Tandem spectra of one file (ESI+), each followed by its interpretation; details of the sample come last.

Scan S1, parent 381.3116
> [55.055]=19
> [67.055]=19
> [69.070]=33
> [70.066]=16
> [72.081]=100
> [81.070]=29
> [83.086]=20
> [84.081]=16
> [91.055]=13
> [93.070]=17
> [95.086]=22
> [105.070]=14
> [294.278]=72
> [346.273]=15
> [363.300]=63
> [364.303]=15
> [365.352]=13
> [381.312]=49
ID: C22H41N2O3+; most likely C22H40N2O3 as [M+H]+. No structure assigned. Eluted at 2.7 min.
Assigned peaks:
  55.055: C4H7+
  67.055: C5H7+
  69.070: C5H9+
  70.066: C4H8N+
  72.081: C4H10N+
  81.070: C6H9+
  83.086: C6H11+
  84.081: C5H10N+
  91.055: C7H7+
  93.070: C7H9+
  95.086: C7H11+
  105.070: C8H9+
  346.273: C22H36NO2+ loss of H2O + NH3
  363.300: C22H39N2O2+ loss of H2O
  381.312: C22H41N2O3+ (precursor)

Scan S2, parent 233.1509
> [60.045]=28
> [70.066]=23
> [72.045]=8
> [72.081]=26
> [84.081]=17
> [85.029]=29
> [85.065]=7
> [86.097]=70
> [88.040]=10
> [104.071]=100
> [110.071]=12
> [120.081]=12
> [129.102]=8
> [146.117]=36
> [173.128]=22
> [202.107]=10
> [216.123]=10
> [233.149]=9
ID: C10H21N2O4+; most likely C10H20N2O4 as [M+H]+. No structure assigned. Eluted at 2.2 min.
Assigned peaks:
  60.045: C2H6NO+
  70.066: C4H8N+
  72.045: C3H6NO+
  72.081: C4H10N+
  84.081: C5H10N+
  85.029: C4H5O2+
  85.065: C5H9O+
  86.097: C5H12N+
  88.040: C3H6NO2+
  104.071: C4H10NO2+
  120.081: C8H10N+
  129.102: C6H13N2O+
  146.117: C7H16NO2+ loss of C3H5NO2
  173.128: C8H17N2O2+ loss of C2H4O2
  202.107: C9H16NO4+ loss of CH5N
  216.123: C10H18NO4+ loss of NH3
  233.149: C10H21N2O4+ (precursor)

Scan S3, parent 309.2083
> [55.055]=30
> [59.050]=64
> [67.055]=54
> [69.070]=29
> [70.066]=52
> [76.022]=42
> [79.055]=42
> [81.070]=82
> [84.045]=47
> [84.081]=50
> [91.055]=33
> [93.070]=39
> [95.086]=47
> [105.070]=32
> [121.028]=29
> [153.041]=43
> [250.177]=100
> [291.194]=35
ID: Low-mass fragments fit 105.070 C8H9+, 95.086 C7H11+, 93.070 C7H9+, 91.055 C7H7+, 84.081 C5H10N+, 84.045 C4H6NO+, 81.070 C6H9+, 79.055 C6H7+, 70.066 C4H8N+, 69.070 C5H9+, 67.055 C5H7+, 59.050 C3H7O+, 55.055 C4H7+. Eluted at 2.5 min.

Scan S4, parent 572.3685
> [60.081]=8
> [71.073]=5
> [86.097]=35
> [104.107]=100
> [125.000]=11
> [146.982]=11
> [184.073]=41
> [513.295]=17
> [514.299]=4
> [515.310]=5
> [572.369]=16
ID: Probably LPC 20:1, C28H56NO7P, as [M+Na]+. This ion alone may not settle the call. Eluted at 3.1 min.
Assigned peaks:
  60.081: C3H10N+
  86.097: C5H12N+
  104.107: C5H14NO+
  146.982: C2H5NaO4P+
  513.295: C25H47NaO7P+ loss of C3H9N
  515.310: C25H49NaO7P+ loss of C3H7N
  572.369: C28H56NNaO7P+ (precursor)

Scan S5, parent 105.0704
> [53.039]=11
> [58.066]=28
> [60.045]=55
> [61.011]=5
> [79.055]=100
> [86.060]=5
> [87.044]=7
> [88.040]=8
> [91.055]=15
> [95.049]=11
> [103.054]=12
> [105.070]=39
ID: Low-mass fragments fit 103.054 C8H7+, 91.055 C7H7+, 79.055 C6H7+, 53.039 C4H5+. Eluted at 0.1 min.

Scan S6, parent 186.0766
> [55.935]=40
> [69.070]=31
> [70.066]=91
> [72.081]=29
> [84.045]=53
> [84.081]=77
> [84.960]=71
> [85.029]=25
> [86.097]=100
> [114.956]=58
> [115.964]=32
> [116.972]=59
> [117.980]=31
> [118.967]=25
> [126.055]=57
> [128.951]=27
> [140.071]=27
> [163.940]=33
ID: C8H12NO4+; most likely C8H11NO4 as [M+H]+. No structure assigned. Eluted at 0.9 min.
Assigned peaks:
  69.070: C5H9+
  70.066: C4H8N+
  72.081: C4H10N+
  84.045: C4H6NO+
  84.081: C5H10N+
  85.029: C4H5O2+
  86.097: C5H12N+ loss of C3O4
  126.055: C6H8NO2+ loss of C2H4O2
  140.071: C7H10NO2+ loss of CH2O2

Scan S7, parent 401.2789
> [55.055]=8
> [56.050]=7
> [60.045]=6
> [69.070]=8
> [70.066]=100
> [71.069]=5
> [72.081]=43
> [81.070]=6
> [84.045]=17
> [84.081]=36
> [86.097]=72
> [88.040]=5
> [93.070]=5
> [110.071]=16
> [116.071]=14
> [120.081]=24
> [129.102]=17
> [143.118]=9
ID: Low-mass fragments fit 120.081 C8H10N+, 116.071 C5H10NO2+, 110.071 C5H8N3+, 93.070 C7H9+, 86.097 C5H12N+, 84.081 C5H10N+, 84.045 C4H6NO+, 81.070 C6H9+, 72.081 C4H10N+, 70.066 C4H8N+, 69.070 C5H9+, 60.045 C2H6NO+, 56.050 C3H6N+, 55.055 C4H7+. Formula candidates: C24H37N2O3+ 0.35. Eluted at 2.4 min.

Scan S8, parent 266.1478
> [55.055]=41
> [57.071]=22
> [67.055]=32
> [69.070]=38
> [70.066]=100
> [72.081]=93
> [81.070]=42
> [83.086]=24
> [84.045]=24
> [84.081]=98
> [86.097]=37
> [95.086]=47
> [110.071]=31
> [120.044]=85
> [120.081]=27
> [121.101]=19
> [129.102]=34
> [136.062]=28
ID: Best ion formula, uncertain: C11H21N3NaO3+. This ion alone may not settle the call. Eluted at 0.7 min.
Assigned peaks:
  55.055: C4H7+
  57.071: C4H9+
  67.055: C5H7+
  69.070: C5H9+
  70.066: C4H8N+
  72.081: C4H10N+
  81.070: C6H9+
  83.086: C6H11+
  84.045: C4H6NO+
  84.081: C5H10N+
  86.097: C5H12N+
  95.086: C7H11+
  110.071: C5H8N3+
  120.044: C7H6NO+
  120.081: C8H10N+
  121.101: C9H13+
  129.102: C6H13N2O+

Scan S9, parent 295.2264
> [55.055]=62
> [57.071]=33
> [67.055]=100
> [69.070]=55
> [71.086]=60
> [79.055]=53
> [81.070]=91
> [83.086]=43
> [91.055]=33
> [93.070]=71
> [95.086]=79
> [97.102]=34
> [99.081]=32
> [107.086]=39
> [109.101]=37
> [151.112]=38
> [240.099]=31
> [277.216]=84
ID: Losses from the precursor: H2O to 277.216. Low-mass fragments fit 109.101 C8H13+, 107.086 C8H11+, 99.081 C6H11O+, 97.102 C7H13+, 95.086 C7H11+, 93.070 C7H9+, 91.055 C7H7+, 83.086 C6H11+, 81.070 C6H9+, 79.055 C6H7+, 71.086 C5H11+, 69.070 C5H9+, 67.055 C5H7+, 57.071 C4H9+, 55.055 C4H7+. Eluted at 2.9 min.

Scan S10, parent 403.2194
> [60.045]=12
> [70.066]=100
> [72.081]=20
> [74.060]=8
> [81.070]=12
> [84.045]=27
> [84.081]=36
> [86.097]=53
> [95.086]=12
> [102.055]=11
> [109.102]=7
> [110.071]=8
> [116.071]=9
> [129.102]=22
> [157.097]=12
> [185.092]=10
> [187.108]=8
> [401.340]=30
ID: Low-mass fragments fit 157.097 C7H13N2O2+, 116.071 C5H10NO2+, 110.071 C5H8N3+, 109.102 C8H13+, 102.055 C4H8NO2+, 95.086 C7H11+, 86.097 C5H12N+, 84.081 C5H10N+, 84.045 C4H6NO+, 81.070 C6H9+, 74.060 C3H8NO+, 72.081 C4H10N+, 70.066 C4H8N+, 60.045 C2H6NO+. Formula candidates: C17H31N4O7+ 0.09. Eluted at 1.4 min.

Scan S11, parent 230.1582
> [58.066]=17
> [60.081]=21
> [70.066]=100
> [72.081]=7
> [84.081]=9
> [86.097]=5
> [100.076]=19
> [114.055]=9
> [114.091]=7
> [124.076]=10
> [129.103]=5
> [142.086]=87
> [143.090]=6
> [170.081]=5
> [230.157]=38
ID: Composition C11H21N2O3+; not identified further. What was isolated is the M+1 isotope of that ion. Eluted at 0.4 min.

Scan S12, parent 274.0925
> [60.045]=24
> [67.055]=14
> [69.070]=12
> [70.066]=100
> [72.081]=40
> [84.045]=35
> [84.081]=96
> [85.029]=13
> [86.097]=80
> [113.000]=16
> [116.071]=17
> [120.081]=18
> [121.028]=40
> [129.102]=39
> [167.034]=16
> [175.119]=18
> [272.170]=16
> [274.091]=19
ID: C11H16NO7+; most likely C11H17NO8 as [M+H-H2O]+. No structure assigned. A better scan would help confirm this. Eluted at 1.2 min.
Ranked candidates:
  5-N-Acetyl-2-deoxy-2,3-didehydro-neuraminic acid, CC(=O)NC1C(O)C=C(C(=O)O)OC1C(O)C(O)CO as [M+H-H2O]+ 38%
  CC1=NC2C(C=C(C(=O)O)OC2C(O)C(O)CO)O1 as [M+H]+ 3%
  other 59%
Assigned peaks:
  60.045: C2H6NO+
  67.055: C5H7+
  69.070: C5H9+
  70.066: C4H8N+
  72.081: C4H10N+
  84.045: C4H6NO+
  84.081: C5H10N+
  85.029: C4H5O2+
  86.097: C5H12N+
  116.071: C5H10NO2+
  120.081: C8H10N+
  121.028: C7H5O2+
  167.034: C8H7O4+
  274.091: C11H16NO7+ (precursor)

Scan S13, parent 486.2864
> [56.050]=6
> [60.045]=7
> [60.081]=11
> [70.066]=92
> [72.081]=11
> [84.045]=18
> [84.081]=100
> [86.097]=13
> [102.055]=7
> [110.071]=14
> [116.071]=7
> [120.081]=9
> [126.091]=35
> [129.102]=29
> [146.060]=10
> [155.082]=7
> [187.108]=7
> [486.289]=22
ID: Low-mass fragments fit 155.082 C7H11N2O2+, 120.081 C8H10N+, 116.071 C5H10NO2+, 110.071 C5H8N3+, 102.055 C4H8NO2+, 86.097 C5H12N+, 84.081 C5H10N+, 84.045 C4H6NO+, 72.081 C4H10N+, 70.066 C4H8N+, 60.081 C3H10N+, 60.045 C2H6NO+, 56.050 C3H6N+. Eluted at 0.7 min.

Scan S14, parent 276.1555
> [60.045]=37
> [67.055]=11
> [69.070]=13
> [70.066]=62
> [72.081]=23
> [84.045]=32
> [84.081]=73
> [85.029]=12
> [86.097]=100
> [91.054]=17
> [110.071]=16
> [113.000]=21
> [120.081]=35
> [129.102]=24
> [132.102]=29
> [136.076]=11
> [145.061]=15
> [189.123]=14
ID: Best ion formula, uncertain: C11H22N3O5+. Eluted at 1.1 min.
Assigned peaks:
  60.045: C2H6NO+
  67.055: C5H7+
  69.070: C5H9+
  70.066: C4H8N+
  72.081: C4H10N+
  84.045: C4H6NO+
  84.081: C5H10N+
  85.029: C4H5O2+
  86.097: C5H12N+
  91.054: C7H7+
  110.071: C5H8N3+
  120.081: C8H10N+
  129.102: C6H13N2O+
  132.102: C6H14NO2+
  136.076: C8H10NO+
  145.061: C5H9N2O3+
  189.123: C8H17N2O3+ loss of C3H5NO2

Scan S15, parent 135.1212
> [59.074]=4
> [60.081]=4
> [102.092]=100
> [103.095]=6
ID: Best ion formula, uncertain: C6H16NO2+. What was isolated is the M+1 isotope of that ion. Eluted at 0.3 min.

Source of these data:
Acquired on: Q Exactive Plus
Study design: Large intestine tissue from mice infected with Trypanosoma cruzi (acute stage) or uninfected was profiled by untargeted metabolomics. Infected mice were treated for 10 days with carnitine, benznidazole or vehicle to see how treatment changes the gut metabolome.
Sample metadata: run type: pooled QC; method: C8 reverse phase, positive mode ddMS2, Q Exactive Plus
Dataset: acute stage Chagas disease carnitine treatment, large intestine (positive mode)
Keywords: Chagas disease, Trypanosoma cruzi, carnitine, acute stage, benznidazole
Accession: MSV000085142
